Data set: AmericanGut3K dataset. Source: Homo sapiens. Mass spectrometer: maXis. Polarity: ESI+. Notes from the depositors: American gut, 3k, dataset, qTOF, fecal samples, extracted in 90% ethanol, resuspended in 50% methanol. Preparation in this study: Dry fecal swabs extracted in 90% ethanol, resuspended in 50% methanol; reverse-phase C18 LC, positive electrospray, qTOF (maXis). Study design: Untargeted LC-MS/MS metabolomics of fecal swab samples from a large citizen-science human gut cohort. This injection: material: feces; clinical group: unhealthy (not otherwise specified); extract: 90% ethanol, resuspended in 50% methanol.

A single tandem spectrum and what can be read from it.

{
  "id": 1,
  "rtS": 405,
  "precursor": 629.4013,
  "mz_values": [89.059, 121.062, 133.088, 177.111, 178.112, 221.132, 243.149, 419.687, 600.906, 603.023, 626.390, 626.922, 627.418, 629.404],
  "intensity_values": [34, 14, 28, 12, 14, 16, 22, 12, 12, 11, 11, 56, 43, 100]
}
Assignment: Small ions: 89.059 C4H9O2+.
